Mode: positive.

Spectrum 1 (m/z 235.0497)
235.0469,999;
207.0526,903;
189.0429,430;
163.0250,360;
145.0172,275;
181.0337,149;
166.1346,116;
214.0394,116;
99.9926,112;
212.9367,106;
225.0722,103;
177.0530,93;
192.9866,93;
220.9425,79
Likely metal adduct ion. Observed at 0.9 min.

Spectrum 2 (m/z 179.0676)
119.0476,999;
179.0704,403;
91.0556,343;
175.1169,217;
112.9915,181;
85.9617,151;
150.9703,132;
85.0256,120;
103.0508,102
Tentative composition C8H12NaO3+. This scan alone may not settle the call. Observed at 2.1 min.

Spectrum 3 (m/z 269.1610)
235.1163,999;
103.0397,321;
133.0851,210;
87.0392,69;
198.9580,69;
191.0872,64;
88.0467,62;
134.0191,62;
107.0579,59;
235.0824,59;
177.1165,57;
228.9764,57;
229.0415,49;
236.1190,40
Formula candidates: C11H25O7+, score 0.08. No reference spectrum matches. Observed at 2.2 min.

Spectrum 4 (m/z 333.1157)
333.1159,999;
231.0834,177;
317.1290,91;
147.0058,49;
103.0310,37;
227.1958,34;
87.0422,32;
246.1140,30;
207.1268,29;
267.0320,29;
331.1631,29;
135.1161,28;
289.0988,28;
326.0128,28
Tentative composition C12H22NaO9+. This scan alone may not settle the call. Observed at 2.4 min.

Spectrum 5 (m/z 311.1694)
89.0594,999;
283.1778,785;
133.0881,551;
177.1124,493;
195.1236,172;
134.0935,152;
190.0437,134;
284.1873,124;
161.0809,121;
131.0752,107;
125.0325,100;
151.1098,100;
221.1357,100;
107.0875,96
Tentative composition C13H27O8+. This scan alone may not settle the call. Observed at 2.7 min.

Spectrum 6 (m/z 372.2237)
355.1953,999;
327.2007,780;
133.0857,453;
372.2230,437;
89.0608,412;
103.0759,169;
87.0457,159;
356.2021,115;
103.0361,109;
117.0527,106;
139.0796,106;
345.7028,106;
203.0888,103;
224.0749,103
Tentatively O=C(O)CCOCCOCCOCCOCCOCCOCCO (C15H30O9, [M+NH4]+). This scan alone may not settle the call. Observed at 2.9 min.
Chance of each structure for C15H30O9 [M+NH4]+: O=C(O)CCOCCOCCOCCOCCOCCOCCO 58%; something else 42%
Fragment ions: 372.2230 precursor; 355.1953 C15H31O9+ loss of NH3; 327.2007 C14H31O8+ loss of CH3NO; 103.0759 C5H11O2+

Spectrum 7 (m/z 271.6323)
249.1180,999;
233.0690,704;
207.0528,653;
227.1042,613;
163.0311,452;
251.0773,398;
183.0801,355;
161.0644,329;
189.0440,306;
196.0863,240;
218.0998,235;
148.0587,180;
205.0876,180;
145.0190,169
No confident formula. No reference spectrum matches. Observed at 3.0 min.

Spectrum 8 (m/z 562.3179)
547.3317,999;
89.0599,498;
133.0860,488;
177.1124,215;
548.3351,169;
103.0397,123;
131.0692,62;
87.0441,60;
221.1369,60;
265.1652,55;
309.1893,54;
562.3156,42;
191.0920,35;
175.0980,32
Small ions: 103.0397 C4H7O3+, 89.0599 C4H9O2+, 87.0441 C4H7O2+. Commonly read as 89.0599 (polyethylene glycol unit), though other structures fit. No confident formula. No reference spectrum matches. Observed at 3.1 min.

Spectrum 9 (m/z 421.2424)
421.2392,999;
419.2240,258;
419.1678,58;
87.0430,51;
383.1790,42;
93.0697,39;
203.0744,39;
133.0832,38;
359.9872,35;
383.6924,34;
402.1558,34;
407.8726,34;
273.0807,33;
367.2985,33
Small ions: 93.0697 C7H9+, 87.0430 C4H7O2+. No confident formula. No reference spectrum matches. Observed at 3.1 min.

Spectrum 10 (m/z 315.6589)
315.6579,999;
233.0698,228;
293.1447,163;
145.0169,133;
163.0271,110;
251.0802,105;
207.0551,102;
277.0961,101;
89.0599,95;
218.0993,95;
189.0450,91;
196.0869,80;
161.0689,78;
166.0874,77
Small ions: 89.0599 C4H9O2+. Commonly read as 89.0599 (polyethylene glycol unit), though other structures fit. No confident formula. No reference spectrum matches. Observed at 3.1 min.

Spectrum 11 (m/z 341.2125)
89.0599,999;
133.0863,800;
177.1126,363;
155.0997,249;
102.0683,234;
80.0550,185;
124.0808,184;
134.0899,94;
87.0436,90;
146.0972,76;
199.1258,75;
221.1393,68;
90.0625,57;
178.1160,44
Small ions: 89.0599 C4H9O2+, 87.0436 C4H7O2+. Commonly read as 89.0599 (polyethylene glycol unit), though other structures fit. No confident formula. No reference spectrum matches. Observed at 3.3 min.

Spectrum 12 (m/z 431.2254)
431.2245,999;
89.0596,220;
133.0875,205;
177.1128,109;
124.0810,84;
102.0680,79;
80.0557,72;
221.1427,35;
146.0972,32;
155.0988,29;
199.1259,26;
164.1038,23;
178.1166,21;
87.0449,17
Small ions: 146.0972 C10H12N+, 89.0596 C4H9O2+. Commonly read as 89.0596 (polyethylene glycol unit), though other structures fit. No confident formula. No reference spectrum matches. Observed at 3.8 min.

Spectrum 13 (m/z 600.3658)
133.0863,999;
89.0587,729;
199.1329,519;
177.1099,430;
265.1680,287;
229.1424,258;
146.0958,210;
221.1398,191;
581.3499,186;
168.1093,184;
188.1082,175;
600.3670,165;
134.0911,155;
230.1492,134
[M+H-2H2O]+ of C28H58O15; a weak lead is HO-PEG14-OH, OCCOCCOCCOCCOCCOCCOCCOCCOCCOCCOCCOCCOCCOCCO or something close to it. The selected precursor is its M+1 isotope peak. Observed at 4.3 min.

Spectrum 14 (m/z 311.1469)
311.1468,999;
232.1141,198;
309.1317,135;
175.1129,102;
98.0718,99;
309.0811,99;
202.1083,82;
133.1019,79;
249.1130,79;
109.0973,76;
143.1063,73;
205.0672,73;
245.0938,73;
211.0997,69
Tentative composition C14H24NaO6+. This scan alone may not settle the call. Observed at 4.6 min.

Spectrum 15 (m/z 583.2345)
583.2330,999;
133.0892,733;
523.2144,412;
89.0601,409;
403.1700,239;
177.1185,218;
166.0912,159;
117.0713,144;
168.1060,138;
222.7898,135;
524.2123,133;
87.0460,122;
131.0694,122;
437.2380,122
Mass differences fit C2H4O2 to 523.2144, C6H12O6 to 403.1700. Small ions: 89.0601 C4H9O2+. Commonly read as 89.0601 (polyethylene glycol unit), though other structures fit. No confident formula. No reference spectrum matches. Observed at 4.6 min.

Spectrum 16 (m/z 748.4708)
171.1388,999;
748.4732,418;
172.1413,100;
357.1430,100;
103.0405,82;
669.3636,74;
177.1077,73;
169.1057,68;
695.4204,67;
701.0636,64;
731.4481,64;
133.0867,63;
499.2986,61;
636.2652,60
The ion is C34H70NO16+. This scan alone may not settle the call. Observed at 5.2 min.

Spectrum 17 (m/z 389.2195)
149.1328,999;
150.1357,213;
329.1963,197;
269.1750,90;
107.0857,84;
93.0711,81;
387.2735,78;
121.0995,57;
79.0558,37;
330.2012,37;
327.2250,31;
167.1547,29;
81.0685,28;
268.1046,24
Mass differences fit C2H4O2 to 329.1963. Small ions: 149.1328 C11H17+, 107.0857 C8H11+. No confident formula. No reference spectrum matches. Observed at 5.3 min.

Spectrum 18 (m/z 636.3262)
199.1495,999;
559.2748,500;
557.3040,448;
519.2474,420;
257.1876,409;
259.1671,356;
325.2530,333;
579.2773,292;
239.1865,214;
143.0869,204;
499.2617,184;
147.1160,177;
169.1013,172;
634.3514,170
Small ions: 169.1013 C13H13+, 147.1160 C11H15+. No confident formula. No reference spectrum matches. Observed at 5.4 min.

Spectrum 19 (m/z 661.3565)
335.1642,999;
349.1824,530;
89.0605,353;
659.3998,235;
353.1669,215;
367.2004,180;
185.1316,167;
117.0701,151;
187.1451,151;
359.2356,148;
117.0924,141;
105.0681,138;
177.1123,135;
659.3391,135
Small ions: 117.0701 C9H9+, 89.0605 C4H9O2+. Commonly read as 89.0605 (polyethylene glycol unit), though other structures fit. No confident formula. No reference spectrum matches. Observed at 5.5 min.

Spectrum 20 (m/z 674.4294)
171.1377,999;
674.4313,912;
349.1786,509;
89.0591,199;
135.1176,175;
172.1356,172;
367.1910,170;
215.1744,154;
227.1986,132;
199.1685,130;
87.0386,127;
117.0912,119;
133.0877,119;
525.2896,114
Tentative composition C31H64NO14+. This scan alone may not settle the call. Observed at 5.5 min.
Fragment ions: 367.1910 C23H27O4+; 349.1786 C23H25O3+; 227.1986 C14H27O2+; 199.1685 C12H23O2+; 171.1377 C10H19O2+; 135.1176 C10H15+; 117.0912 C6H13O2+; 89.0591 C4H9O2+

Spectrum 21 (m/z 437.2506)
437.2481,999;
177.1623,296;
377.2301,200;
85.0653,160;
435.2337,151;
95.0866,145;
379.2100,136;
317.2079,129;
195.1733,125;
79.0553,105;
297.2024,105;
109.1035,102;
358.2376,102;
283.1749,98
Mass differences fit C2H4O2 to 377.2301. Small ions: 85.0653 C5H9O+. No confident formula. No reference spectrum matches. Observed at 5.9 min.

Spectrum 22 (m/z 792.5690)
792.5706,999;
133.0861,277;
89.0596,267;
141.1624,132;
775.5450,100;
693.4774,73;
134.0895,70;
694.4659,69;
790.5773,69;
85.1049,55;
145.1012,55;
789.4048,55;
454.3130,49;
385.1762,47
Small ions: 145.1012 C11H13+, 89.0596 C4H9O2+. Commonly read as 89.0596 (polyethylene glycol unit), though other structures fit. No confident formula. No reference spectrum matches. Observed at 5.9 min.

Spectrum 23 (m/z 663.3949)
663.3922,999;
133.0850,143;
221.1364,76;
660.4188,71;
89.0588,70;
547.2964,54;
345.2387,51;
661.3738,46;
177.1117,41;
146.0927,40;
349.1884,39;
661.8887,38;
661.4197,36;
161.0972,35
Tentative composition C33H59O13+. This scan alone may not settle the call. Observed at 6.1 min.

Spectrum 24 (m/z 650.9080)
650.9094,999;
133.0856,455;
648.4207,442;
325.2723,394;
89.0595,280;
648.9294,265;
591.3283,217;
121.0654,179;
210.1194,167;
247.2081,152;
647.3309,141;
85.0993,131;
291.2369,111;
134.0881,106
Small ions: 121.0654 C8H9O+, 89.0595 C4H9O2+. Commonly read as 89.0595 (polyethylene glycol unit), though other structures fit. No confident formula. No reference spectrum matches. Observed at 6.6 min.

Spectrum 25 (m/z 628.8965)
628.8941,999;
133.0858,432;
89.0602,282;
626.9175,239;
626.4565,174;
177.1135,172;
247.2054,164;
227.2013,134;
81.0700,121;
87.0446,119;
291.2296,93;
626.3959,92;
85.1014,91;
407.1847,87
Small ions: 89.0602 C4H9O2+, 87.0446 C4H7O2+, 85.1014 C6H13+, 81.0700 C6H9+. Commonly read as 89.0602 (polyethylene glycol unit), though other structures fit. No confident formula. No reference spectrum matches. Observed at 6.6 min.

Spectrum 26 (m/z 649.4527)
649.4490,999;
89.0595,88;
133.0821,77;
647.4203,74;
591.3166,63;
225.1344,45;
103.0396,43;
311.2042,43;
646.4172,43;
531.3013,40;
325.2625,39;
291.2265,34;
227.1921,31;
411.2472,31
Tentative composition C32H66NaO11+. This scan alone may not settle the call. Observed at 6.6 min.

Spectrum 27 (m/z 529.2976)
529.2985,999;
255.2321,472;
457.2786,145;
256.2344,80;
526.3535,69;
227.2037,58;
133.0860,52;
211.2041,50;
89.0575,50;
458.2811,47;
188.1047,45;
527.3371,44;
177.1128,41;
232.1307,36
No confident formula. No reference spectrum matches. Observed at 6.8 min.

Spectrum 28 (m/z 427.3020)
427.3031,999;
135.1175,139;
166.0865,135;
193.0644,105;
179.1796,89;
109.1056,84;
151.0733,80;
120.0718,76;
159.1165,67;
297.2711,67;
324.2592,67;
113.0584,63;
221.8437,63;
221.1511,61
Small ions: 159.1165 C12H15+, 135.1175 C10H15+. No confident formula. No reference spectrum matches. Observed at 7.3 min.

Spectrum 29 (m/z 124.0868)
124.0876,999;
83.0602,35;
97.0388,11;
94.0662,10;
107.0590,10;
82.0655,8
The ion is C6H10N3+. This scan alone may not settle the call. Observed at 8.3 min.
Fragment ions: 124.0876 precursor; 83.0602 C4H7N2+ loss of C2H3N; 82.0655 C5H8N+ loss of CH2N2

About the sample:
Sample origin: Homo sapiens
Mass spectrometer: maXis
Study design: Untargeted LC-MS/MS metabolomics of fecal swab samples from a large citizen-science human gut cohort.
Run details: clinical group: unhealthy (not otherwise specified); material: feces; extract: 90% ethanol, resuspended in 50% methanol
Project: AmericanGut3K dataset
Accession: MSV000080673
